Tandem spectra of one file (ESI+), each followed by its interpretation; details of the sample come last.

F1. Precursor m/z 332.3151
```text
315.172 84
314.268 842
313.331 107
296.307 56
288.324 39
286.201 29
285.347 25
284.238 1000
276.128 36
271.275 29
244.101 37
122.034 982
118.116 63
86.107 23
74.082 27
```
The ion is C19H42NO3+. A better scan would help confirm this. Much of the strong signal is not assigned to this ion. tR 19.4 min.

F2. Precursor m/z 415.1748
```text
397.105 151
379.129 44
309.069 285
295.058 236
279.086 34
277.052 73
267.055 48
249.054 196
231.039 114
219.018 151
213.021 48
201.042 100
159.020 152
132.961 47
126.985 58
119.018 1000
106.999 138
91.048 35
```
The ion is C23H27O7+. A better scan would help confirm this. Much of the strong signal is not assigned to this ion. tR 19.4 min.

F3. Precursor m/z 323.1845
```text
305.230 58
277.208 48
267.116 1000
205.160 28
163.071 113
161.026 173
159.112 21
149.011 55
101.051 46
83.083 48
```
Best ion formula, uncertain: C18H27O5+. A better scan would help confirm this. Much of the strong signal is not assigned to this ion. tR 19.5 min.

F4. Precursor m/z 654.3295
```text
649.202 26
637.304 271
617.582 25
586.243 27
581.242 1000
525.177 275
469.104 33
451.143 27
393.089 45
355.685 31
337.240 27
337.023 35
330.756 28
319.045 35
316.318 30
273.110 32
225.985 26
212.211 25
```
Best ion formula, uncertain: C33H54NO8P2+. tR 19.5 min.
Chance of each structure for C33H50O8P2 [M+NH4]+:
- 0.33 CC(C)(C)c1ccc(OP2(=O)OCC3(CO2)COP(=O)(Oc2ccc(C(C)(C)C)cc2C(C)(C)C)OC3)c(C(C)(C)C)c1
- 0.67 none of these
Annotated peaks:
- 637.304 = C33H51O8P2+ loss of NH3
- 581.242 = C29H43O8P2+ loss of C4H11N

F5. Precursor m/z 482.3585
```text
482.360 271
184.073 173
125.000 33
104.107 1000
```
Probably LPC O-16:0, C24H52NO6P, as [M+H]+. tR 19.5 min.
Annotated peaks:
- 482.360 = precursor
- 184.073 = C5H15NO4P+
- 104.107 = C5H14NO+

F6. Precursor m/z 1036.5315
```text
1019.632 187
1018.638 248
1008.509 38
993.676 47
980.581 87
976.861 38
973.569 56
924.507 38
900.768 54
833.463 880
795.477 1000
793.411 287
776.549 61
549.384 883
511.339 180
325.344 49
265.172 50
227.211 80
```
Best ion formula, uncertain: C49H82NO22+. A better scan would help confirm this. tR 19.7 min.
Annotated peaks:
- 793.411 = C37H63NO17+•
- 511.339 = C32H47O5+

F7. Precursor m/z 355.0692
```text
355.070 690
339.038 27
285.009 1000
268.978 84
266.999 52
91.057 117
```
Reads as siloxane background ion. tR 19.7 min.

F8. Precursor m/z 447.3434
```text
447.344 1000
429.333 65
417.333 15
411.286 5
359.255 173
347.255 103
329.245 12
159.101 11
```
Best ion formula, uncertain: C26H48NaO4+. A better scan would help confirm this. tR 19.7 min.
Chance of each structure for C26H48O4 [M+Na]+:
- 0.10 DINCH, CC(C)CCCCCCOC(=O)C1CCCCC1C(=O)OCCCCCCC(C)C
- 0.90 none of these
Annotated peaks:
- 447.344 = precursor
- 429.333 = C26H46NaO3+ loss of H2O
- 417.333 = C25H46NaO3+ loss of CH2O
- 359.255 = C21H36NaO3+ loss of C5H12O
- 347.255 = C20H36NaO3+
- 329.245 = C20H34NaO2+
- 159.101 = C8H15O3+

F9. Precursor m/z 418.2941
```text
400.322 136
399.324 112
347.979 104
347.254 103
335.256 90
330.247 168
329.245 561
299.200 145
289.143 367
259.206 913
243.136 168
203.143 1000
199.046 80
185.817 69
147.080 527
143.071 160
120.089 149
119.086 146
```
Best ion formula, uncertain: C25H40NO4+. A better scan would help confirm this. tR 19.7 min.
Annotated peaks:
- 299.200 = C20H27O2+
- 289.143 = C17H21O4+
- 259.206 = C18H27O+
- 203.143 = C14H19O+
- 147.080 = C10H11O+
- 143.071 = C7H11O3+
- 119.086 = C9H11+

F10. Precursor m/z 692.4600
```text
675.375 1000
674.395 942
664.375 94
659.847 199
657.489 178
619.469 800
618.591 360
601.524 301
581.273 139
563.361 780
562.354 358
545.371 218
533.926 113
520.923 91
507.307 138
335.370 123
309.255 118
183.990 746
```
Best ion formula, uncertain: C41H62N3O6+. A better scan would help confirm this. Much of the strong signal is not assigned to this ion. tR 19.8 min.

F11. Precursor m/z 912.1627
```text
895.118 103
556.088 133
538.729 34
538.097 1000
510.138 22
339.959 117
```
[M+H]+ of C27H44N7O20P3S; best candidate, uncertain: 3-Hydroxy-3-methylglutaryl-CoA, CC(O)(CC(=O)O)CC(=O)SCCNC(=O)CCNC(=O)C(O)C(C)(C)COP(=O)(O)OP(=O)(O)OCC1OC(n2cnc3c(N)ncnc32)C(O)C1OP(=O)(O)O. A better scan would help confirm this. tR 19.9 min.
Chance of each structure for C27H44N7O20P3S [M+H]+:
- 0.53 3-Hydroxy-3-methylglutaryl-CoA, CC(O)(CC(=O)O)CC(=O)SCCNC(=O)CCNC(=O)C(O)C(C)(C)COP(=O)(O)OP(=O)(O)OCC1OC(n2cnc3c(N)ncnc32)C(O)C1OP(=O)(O)O
- 0.05 3-Hydroxyadipyl-CoA, CC(C)(COP(=O)(O)OP(=O)(O)OCC1OC(n2cnc3c(N)ncnc32)C(O)C1OP(=O)(O)O)C(O)C(=O)NCCC(=O)NCCSC(=O)CC(O)CCC(=O)O
- 0.03 2-hydroxyadipoyl-CoA, CC(C)(COP(=O)(O)OP(=O)(O)OCC1OC(n2cnc3c(N)ncnc32)C(O)C1OP(=O)(O)O)C(O)C(=O)NCCC(=O)NCCSC(=O)C(O)CCCC(=O)O
- 0.39 none of these

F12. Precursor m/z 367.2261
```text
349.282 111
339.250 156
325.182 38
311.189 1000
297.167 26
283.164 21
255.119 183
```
Best ion formula, uncertain: C24H31O3+. This ion alone may not settle the call. Much of the strong signal is not assigned to this ion. tR 19.9 min.

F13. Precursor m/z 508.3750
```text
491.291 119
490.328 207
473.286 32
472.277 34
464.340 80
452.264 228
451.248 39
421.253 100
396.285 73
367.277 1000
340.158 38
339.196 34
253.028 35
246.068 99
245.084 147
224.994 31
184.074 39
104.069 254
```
Best ion formula, uncertain: C26H55NO6P+. A better scan would help confirm this. Much of the strong signal is not assigned to this ion. tR 19.9 min.

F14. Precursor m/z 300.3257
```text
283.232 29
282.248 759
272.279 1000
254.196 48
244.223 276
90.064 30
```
The ion is C19H42NO+. A better scan would help confirm this. Much of the strong signal is not assigned to this ion. tR 20.0 min.

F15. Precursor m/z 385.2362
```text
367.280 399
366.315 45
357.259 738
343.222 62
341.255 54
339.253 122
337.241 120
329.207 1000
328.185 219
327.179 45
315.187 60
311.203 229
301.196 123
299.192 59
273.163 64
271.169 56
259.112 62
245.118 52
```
Best ion formula, uncertain: C24H33O4+. Much of the strong signal is not assigned to this ion. tR 20.0 min.

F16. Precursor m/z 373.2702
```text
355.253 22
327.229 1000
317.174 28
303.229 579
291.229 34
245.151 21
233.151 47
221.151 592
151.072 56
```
Mass differences fit C2H6O to 327.229. Tentative formulas, best first: C19H37N2O5+ (75% of fragment height). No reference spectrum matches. tR 20.2 min.

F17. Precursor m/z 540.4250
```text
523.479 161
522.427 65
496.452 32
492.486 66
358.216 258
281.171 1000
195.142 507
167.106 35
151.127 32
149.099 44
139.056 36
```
Best ion formula, uncertain: C31H58NO6+. A better scan would help confirm this. Much of the strong signal is not assigned to this ion. tR 20.2 min.

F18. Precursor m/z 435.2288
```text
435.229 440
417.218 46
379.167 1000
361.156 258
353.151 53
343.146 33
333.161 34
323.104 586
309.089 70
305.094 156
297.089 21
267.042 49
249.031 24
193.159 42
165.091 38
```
Mass differences fit C4H8 to 379.167. Tentative formulas, best first: C24H36O5P+ (97% of fragment height). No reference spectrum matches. tR 20.2 min.

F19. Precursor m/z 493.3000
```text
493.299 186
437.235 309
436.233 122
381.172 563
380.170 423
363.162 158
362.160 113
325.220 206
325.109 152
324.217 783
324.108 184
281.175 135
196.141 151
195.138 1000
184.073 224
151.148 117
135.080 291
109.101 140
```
By mass alone: 151.148 C11H19+, 135.080 C9H11O+, 109.101 C8H13+. No formula scored well. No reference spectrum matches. tR 20.2 min.

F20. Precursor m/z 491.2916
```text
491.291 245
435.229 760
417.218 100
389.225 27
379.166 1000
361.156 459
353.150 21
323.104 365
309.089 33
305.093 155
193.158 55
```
C28H44O5P+; most likely C28H43O5P as [M+H]+. No structure assigned. tR 20.3 min.
Annotated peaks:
- 491.291 = precursor
- 435.229 = C24H36O5P+ loss of C4H8
- 417.218 = C24H34O4P+ loss of C4H10O
- 379.166 = C20H28O5P+
- 361.156 = C20H26O4P+
- 323.104 = C16H20O5P+
- 305.093 = C16H18O4P+
- 193.158 = C13H21O+

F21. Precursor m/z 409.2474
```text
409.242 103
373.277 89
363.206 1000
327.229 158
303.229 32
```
Best ion formula, uncertain: C25H33N2O3+. A better scan would help confirm this. tR 20.4 min.
Annotated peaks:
- 363.206 = C23H27N2O2+ loss of C2H6O

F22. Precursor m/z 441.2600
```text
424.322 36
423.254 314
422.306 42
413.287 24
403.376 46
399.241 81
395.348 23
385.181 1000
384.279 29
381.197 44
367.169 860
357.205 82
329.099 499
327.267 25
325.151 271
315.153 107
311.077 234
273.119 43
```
The ion is C27H37O5+. A better scan would help confirm this. Much of the strong signal is not assigned to this ion. tR 20.4 min.

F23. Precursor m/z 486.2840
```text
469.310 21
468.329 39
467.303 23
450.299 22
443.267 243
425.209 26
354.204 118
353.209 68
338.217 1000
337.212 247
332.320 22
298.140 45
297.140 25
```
Best ion formula, uncertain: C28H40NO6+. A better scan would help confirm this. Much of the strong signal is not assigned to this ion. tR 20.5 min.

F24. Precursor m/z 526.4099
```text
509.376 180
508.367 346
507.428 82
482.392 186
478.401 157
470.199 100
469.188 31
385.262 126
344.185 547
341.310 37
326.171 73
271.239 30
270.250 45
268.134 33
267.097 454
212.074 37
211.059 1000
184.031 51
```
Best ion formula, uncertain: C30H56NO6+. A better scan would help confirm this. tR 20.5 min.

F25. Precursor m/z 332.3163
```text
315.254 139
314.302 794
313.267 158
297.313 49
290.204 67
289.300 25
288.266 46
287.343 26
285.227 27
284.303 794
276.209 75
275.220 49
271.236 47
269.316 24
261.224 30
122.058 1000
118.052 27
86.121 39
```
Best ion formula, uncertain: C19H42NO3+. A better scan would help confirm this. Much of the strong signal is not assigned to this ion. tR 20.6 min.

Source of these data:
Organism or sample type: Homo sapiens
Acquired on: LTQ Orbitrap Velos
Preparation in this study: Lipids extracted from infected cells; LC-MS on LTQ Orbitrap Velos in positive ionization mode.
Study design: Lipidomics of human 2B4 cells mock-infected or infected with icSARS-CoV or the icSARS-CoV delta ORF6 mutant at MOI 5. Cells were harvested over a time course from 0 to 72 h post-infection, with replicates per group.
Time: 48 h post-infection
Method: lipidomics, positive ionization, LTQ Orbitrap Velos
Material: cells
Dose: MOI 5
Treatment: icSARS-CoV infection
Strain: 2B4
Data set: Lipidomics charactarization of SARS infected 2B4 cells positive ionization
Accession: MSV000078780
